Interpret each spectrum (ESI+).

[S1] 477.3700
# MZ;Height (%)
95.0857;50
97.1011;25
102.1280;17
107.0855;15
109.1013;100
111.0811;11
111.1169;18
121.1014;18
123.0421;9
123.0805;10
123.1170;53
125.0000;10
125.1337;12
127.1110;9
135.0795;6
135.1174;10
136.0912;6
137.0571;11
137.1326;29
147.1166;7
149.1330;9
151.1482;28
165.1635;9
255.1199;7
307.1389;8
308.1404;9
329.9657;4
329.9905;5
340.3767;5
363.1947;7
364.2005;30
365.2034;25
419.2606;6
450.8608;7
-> Low-mass fragments fit 165.1635 C12H21+, 151.1482 C11H19+, 149.1330 C11H17+, 147.1166 C11H15+, 137.1326 C10H17+, 135.1174 C10H15+, 125.1337 C9H17+, 123.1170 C9H15+, 121.1014 C9H13+, 111.1169 C8H15+, 111.0811 C7H11O+, 109.1013 C8H13+, 107.0855 C8H11+, 102.1280 C6H16N+, 97.1011 C7H13+, 95.0857 C7H11+. Candidate ion formulas, none certain: C28H49N2O4+ 0.15. Observed at 36.3 min.

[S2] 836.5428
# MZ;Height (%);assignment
184.0733;100;C5H15NO4P+
194.1828;5;
199.1038;6;
199.9345;5;
305.8055;6;
306.9717;6;
357.0358;6;
550.8142;7;
636.4938;5;
651.5427;15;
653.4726;35;
795.2640;6;
832.2594;6;
833.9019;6;
-> Ion formula probably C46H79NO10P+. Estimated probability 0.76. Observed at 36.4 min.

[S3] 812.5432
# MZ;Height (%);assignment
124.9998;3;
140.1436;5;C9H18N+
184.0733;100;C5H15NO4P+
185.0770;6;
207.9977;10;
271.2378;9;
348.2854;2;
460.4128;3;
583.5131;2;
627.5319;4;
700.5959;44;
-> C44H79NO10P+; most likely C44H78NO10P as [M+H]+. No structure assigned. A better scan would help confirm this. Estimated probability 0.89. Observed at 36.4 min.

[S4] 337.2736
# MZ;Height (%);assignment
91.0542;5;C7H7+
93.0700;9;C7H9+
95.0857;45;C7H11+
97.0650;5;C6H9O+
97.1013;14;C7H13+
99.0805;3;C6H11O+
105.0702;6;C8H9+
107.0857;10;C8H11+
109.1013;31;C8H13+
111.0807;3;C7H11O+
111.1170;6;C8H15+
119.0855;10;C9H11+
121.1013;12;C9H13+
123.0807;3;C8H11O+
123.1169;20;C9H15+
125.0965;2;C8H13O+
133.1012;13;C10H13+
135.1171;8;C10H15+
137.0960;3;C9H13O+
137.1324;7;C10H17+
139.1121;2;C9H15O+
147.1167;11;C11H15+
149.1325;5;C11H17+
151.1117;2;
151.1482;6;C11H19+
153.1278;2;C10H17O+
161.1324;6;C12H17+
163.1485;5;C12H19+
165.1642;2;C12H21+
175.1478;6;C13H19+
177.1644;2;C13H21+
189.1636;2;
245.2270;2;C18H29+ (C3H8O3 lost)
263.2366;7;C18H31O+ (C3H6O2 lost)
319.3119;2;
337.2726;100;C21H37O3+ (precursor)
-> Probably MG 18:2, C21H38O4, as [M+H-H2O]+. Estimated probability 0.72. Observed at 36.4 min.

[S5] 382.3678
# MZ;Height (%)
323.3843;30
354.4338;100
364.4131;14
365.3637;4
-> Ion formula probably C24H48NO2+. A better scan would help confirm this. Much of the strong signal is not assigned to this ion. Observed at 36.4 min.

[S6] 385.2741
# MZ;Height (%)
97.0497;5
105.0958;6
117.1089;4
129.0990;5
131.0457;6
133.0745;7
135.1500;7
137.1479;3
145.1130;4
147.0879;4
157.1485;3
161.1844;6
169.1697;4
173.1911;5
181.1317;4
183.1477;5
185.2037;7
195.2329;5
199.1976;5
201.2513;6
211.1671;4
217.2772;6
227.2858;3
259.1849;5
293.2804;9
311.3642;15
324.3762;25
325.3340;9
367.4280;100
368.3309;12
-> The ion is C25H37O3+. A better scan would help confirm this. Much of the strong signal is not assigned to this ion. Observed at 36.4 min.

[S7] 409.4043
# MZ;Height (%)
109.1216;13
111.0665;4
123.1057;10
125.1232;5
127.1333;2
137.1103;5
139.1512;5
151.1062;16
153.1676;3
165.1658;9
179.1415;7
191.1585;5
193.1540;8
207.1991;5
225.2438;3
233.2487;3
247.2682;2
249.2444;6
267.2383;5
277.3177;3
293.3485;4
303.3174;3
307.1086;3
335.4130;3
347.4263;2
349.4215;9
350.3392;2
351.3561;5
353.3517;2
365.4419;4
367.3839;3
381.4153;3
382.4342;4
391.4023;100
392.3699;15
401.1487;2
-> The ion is C27H53O2+. A better scan would help confirm this. Much of the strong signal is not assigned to this ion. Observed at 36.5 min.

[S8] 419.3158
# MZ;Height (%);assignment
149.0233;100;C8H5O3+
153.0545;10;C8H9O3+
167.0341;4;
-> C26H43O4+; most likely C26H42O4 as [M+H]+. No structure assigned. Estimated probability 0.70. Observed at 36.8 min.
Candidates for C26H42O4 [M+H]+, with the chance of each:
  Diisononyl phthalate, CC(C)CCCCCCOC(=O)c1ccccc1C(=O)OCCCCCCC(C)C: 0.30
  CCCCC(C)COC(=O)c1ccccc1C(=O)OCCC(C)CC(C)CCCC: 0.06
  Dinonyl phthalate, CCCCCCCCCOC(=O)c1ccccc1C(=O)OCCCCCCCCC: 0.05
  Octyl decyl phthalate, CCCCCCCCCCOC(=O)c1ccccc1C(=O)OCCCCCCCC: 0.04
  bis(2-ethylheptyl) benzene-1,2-dicarboxylate, CCCCCC(CC)COC(=O)c1ccccc1C(=O)OCC(CC)CCCCC: 0.04
  not listed: 0.51

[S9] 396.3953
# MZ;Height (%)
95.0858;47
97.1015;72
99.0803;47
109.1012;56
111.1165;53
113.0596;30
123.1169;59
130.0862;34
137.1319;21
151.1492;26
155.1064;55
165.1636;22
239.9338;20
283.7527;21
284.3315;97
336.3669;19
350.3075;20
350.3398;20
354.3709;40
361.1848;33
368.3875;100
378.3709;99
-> Low-mass fragments fit 165.1636 C12H21+, 151.1492 C11H19+, 123.1169 C9H15+, 111.1165 C8H15+, 109.1012 C8H13+, 97.1015 C7H13+, 95.0858 C7H11+. Observed at 36.8 min.

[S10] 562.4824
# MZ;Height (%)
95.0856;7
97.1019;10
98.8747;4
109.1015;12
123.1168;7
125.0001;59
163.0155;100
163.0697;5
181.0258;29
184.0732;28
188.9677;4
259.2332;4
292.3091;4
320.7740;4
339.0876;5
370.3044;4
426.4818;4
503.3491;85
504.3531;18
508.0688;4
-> Low-mass fragments fit 123.1168 C9H15+, 109.1015 C8H13+, 97.1019 C7H13+, 95.0856 C7H11+. Observed at 36.9 min.

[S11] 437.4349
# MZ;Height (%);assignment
95.0856;48;C7H11+
97.1013;71;C7H13+
107.0856;3;
109.1013;100;C8H13+
111.1169;72;C8H15+
121.1013;4;C9H13+
123.1169;70;C9H15+
125.1325;29;C9H17+
127.1117;15;C8H15O+
135.1170;5;C10H15+
137.1325;46;C10H17+
139.1480;7;C10H19+
141.1271;3;
149.1324;15;C11H17+
151.1481;59;C11H19+
153.1636;4;
163.1482;6;C12H19+
165.1637;19;C12H21+
167.1429;2;
177.1635;7;C13H21+
179.1792;9;C13H23+
191.1793;16;C14H23+
193.1950;10;C14H25+
205.1945;5;C15H25+
207.2110;5;C15H27+
221.2256;2;
233.2263;7;C17H29+
235.2416;3;
275.2733;2;
277.2903;2;
377.2926;5;
395.3025;3;
419.3969;10;
-> C29H57O2+; most likely C29H56O2 as [M+H]+. No structure assigned. Estimated probability 0.86. Observed at 37.1 min.

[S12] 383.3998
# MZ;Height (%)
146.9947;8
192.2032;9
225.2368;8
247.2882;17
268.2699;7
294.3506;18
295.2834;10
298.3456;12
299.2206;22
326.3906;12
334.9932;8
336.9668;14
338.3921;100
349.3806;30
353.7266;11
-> The ion is C24H51N2O+. A better scan would help confirm this. Observed at 37.2 min.

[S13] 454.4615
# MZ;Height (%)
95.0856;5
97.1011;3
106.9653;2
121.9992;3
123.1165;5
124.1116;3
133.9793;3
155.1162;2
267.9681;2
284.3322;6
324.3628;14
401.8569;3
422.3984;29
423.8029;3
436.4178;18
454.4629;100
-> Ion formula probably C29H60NO2+. A better scan would help confirm this. Observed at 37.2 min.

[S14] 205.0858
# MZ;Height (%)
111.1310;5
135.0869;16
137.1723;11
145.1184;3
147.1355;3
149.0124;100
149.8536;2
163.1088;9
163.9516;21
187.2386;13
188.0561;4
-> The ion is C12H13O3+. A better scan would help confirm this. Much of the strong signal is not assigned to this ion. Observed at 37.2 min.

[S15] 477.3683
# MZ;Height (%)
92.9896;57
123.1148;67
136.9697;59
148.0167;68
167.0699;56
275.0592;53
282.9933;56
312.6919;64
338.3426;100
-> Ion formula probably C28H49N2O4+. This ion alone may not settle the call. Observed at 37.3 min.

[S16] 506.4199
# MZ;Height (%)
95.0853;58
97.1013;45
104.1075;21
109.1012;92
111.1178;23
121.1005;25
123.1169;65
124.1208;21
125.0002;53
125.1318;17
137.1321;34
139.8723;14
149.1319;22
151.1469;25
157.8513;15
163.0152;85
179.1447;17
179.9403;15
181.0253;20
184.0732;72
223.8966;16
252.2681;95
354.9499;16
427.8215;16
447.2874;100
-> Low-mass fragments fit 137.1321 C10H17+, 125.1318 C9H17+, 123.1169 C9H15+, 111.1178 C8H15+, 109.1012 C8H13+, 104.1075 C5H14NO+, 97.1013 C7H13+, 95.0853 C7H11+. Often a marker: 104.1075 (choline); isomers are possible. Observed at 37.4 min.

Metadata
Species: Mus musculus; MERS coronavirus
Acquired on: LTQ Orbitrap Velos
Sample metadata: dose: 5x10^6 pfu; material: lung; time: day 7; treatment: icMERS-CoV MA1 infection, 5x10^6 pfu; strain: C57BL/6J-hDPP4; method: lipidomics LC-MS/MS positive mode, LTQ Orbitrap Velos, HSS T3
Title: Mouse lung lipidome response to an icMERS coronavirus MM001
